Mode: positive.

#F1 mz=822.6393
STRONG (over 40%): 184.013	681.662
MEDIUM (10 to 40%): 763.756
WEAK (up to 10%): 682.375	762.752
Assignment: Best ion formula, uncertain: C48H89NO7P+. This scan alone may not settle the call. RT = 61.0 min

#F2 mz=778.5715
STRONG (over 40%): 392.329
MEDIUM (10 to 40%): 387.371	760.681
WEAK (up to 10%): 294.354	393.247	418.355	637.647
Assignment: Ion formula C45H81NO7P+; adduct and structure open. This scan alone may not settle the call. Confidence 0.98. RT = 59.7 min

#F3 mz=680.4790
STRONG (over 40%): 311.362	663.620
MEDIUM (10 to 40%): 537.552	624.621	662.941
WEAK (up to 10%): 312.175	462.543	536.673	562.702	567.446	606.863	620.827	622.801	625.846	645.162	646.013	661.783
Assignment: Best ion formula, uncertain: C42H67NO4P+. This ion alone may not settle the call. Much of the strong signal is not assigned to this ion. RT = 60.6 min

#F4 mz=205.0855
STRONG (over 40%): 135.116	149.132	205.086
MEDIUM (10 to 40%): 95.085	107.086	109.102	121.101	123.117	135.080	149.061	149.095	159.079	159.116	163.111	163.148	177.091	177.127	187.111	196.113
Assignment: Ion formula C12H13O3+; adduct and structure open. RT = 61.2 min

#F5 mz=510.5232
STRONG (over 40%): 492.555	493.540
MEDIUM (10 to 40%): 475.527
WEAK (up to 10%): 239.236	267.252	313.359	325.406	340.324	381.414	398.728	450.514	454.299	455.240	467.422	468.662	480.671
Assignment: Best ion formula, uncertain: C33H68NO2+. This scan alone may not settle the call. RT = 60.7 min

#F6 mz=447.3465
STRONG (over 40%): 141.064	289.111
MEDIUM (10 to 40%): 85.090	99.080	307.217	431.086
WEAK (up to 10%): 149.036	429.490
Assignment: Best ion formula, uncertain: C28H47O4+. This scan alone may not settle the call. Much of the strong signal is not assigned to this ion. RT = 61.3 min

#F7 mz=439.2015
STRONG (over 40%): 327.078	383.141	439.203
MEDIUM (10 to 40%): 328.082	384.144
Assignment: Ion C26H32O4P+, likely [M+H]+ of C26H31O4P; structure open. Confidence 0.78. RT = 59.8 min.
Peak assignments: 439.203 C26H32O4P+ (precursor); 383.141 C22H24O4P+ loss of C4H8; 327.078 C18H16O4P+
Possible structures for C26H31O4P [M+H]+ (probability): bis(4-tert-butylphenyl) phenyl phosphate, CC(C)(C)c1ccc(OP(=O)(Oc2ccccc2)Oc2ccc(C(C)(C)C)cc2)cc1 (0.30); bis(2-tert-butylphenyl) phenyl phosphate, CC(C)(C)c1ccccc1OP(=O)(Oc1ccccc1)Oc1ccccc1C(C)(C)C (0.12); (2,4-ditert-butylphenyl) diphenyl phosphate, CC(C)(C)c1ccc(OP(=O)(Oc2ccccc2)Oc2ccccc2)c(C(C)(C)C)c1 (0.03); none of these (0.55)

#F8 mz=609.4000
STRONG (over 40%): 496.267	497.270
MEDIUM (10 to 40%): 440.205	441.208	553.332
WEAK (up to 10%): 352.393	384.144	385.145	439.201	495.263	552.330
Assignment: Best ion formula, uncertain: C38H56O4P+. The selected precursor is its M+2 isotope peak. RT = 59.7 min

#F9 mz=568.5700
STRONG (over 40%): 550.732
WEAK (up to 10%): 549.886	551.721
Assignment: Likely inorganic or metal-containing ion. Confidence 0.65. RT = 60.9 min

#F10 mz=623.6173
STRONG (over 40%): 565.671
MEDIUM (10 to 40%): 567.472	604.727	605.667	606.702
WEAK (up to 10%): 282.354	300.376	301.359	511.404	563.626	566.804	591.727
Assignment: Likely inorganic or metal-containing ion. Confidence 0.65. RT = 61.1 min

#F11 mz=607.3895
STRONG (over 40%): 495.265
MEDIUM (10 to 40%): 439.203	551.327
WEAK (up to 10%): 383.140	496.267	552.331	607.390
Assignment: Ion C38H56O4P+, likely [M+H]+ of C38H55O4P; structure open. Confidence 0.87. RT = 59.6 min.
Peak assignments: 607.390 C38H56O4P+ (precursor); 551.327 C34H48O4P+ loss of C4H8; 495.265 C30H40O4P+; 439.203 C26H32O4P+
Possible structures for C38H55O4P [M+H]+ (probability): CC(C)(C)c1ccc(OP(=O)(Oc2ccc(C(C)(C)C)cc2C(C)(C)C)Oc2ccc(C(C)(C)C)cc2C(C)(C)C)cc1 (in silico) (0.16); (2-tert-butylphenyl) bis(2,4-ditert-butylphenyl) phosphate, CC(C)(C)c1ccc(OP(=O)(Oc2ccccc2C(C)(C)C)Oc2ccc(C(C)(C)C)cc2C(C)(C)C)c(C(C)(C)C)c1 (0.04); none of these (0.80)

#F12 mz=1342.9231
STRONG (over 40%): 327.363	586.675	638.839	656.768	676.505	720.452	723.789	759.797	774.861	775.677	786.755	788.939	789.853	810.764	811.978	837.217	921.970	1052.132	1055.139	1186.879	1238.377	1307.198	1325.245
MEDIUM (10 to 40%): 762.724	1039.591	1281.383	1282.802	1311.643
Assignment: Best ion formula, uncertain: C84H130NO8P2+. This ion alone may not settle the call. Much of the strong signal is not assigned to this ion. RT = 60.7 min

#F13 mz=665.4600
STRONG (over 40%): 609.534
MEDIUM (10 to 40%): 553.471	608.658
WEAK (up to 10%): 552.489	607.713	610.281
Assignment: Best ion formula, uncertain: C42H64O4P+. The selected precursor is its M+2 isotope peak. RT = 60.6 min

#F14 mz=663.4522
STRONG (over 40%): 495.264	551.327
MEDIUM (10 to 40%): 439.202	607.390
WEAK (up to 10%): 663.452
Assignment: Likely Tris(2,4-di-tert-butylphenyl)phosphate, CC(C)(C)c1ccc(OP(=O)(Oc2ccc(C(C)(C)C)cc2C(C)(C)C)Oc2ccc(C(C)(C)C)cc2C(C)(C)C)c(C(C)(C)C)c1 or a close isomer (C42H63O4P, [M+H]+). Likely class: Organic phosphoric acids and derivatives. Confidence 0.75. RT = 60.5 min.
Peak assignments: 663.452 C42H64O4P+ (precursor); 607.390 C38H56O4P+ loss of C4H8; 551.327 C34H48O4P+; 495.264 C30H40O4P+; 439.202 C26H32O4P+
Possible structures for C42H63O4P [M+H]+ (probability): Tris(2,4-di-tert-butylphenyl)phosphate, CC(C)(C)c1ccc(OP(=O)(Oc2ccc(C(C)(C)C)cc2C(C)(C)C)Oc2ccc(C(C)(C)C)cc2C(C)(C)C)c(C(C)(C)C)c1 (0.40); tris(3,5-ditert-butylphenyl) phosphate, CC(C)(C)c1cc(OP(=O)(Oc2cc(C(C)(C)C)cc(C(C)(C)C)c2)Oc2cc(C(C)(C)C)cc(C(C)(C)C)c2)cc(C(C)(C)C)c1 (0.04); none of these (0.56)

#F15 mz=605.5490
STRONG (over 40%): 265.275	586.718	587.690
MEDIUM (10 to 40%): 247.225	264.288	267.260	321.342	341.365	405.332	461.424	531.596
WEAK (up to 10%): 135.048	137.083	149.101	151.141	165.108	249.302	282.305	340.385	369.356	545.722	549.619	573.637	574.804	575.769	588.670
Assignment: Best ion formula, uncertain: C39H73O4+. This scan alone may not settle the call. RT = 60.9 min

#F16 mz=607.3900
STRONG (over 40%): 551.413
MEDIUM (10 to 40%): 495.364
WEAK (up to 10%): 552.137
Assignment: Best ion formula, uncertain: C38H56O4P+. This scan alone may not settle the call. RT = 60.6 min

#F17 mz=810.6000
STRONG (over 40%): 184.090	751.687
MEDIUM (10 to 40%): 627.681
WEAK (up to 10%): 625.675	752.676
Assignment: Best ion formula, uncertain: C46H85NO8P+. Much of the strong signal is not assigned to this ion. RT = 59.8 min

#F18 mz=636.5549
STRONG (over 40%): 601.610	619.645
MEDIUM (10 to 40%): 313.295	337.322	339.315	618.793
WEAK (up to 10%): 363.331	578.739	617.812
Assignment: Likely inorganic or metal-containing ion. This scan alone may not settle the call. Confidence 0.78. RT = 60.9 min

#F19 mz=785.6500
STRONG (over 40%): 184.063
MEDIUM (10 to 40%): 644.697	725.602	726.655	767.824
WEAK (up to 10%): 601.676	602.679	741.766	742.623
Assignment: A weak lead: SM 40:2;O2, C45H89N2O6P, [M+H]+. Confidence 0.63. RT = 60.2 min

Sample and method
Source: Homo sapiens
Mass spectrometer: LTQ Orbitrap Velos
Study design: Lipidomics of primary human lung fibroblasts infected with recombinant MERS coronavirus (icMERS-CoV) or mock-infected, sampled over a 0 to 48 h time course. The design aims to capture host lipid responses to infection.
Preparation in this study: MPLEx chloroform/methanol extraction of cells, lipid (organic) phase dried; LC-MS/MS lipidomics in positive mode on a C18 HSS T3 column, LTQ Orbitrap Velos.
Time: 24 h
Method: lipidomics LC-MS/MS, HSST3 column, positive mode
Material: primary lung fibroblasts
Treatment: icMERS-CoV infection
Project: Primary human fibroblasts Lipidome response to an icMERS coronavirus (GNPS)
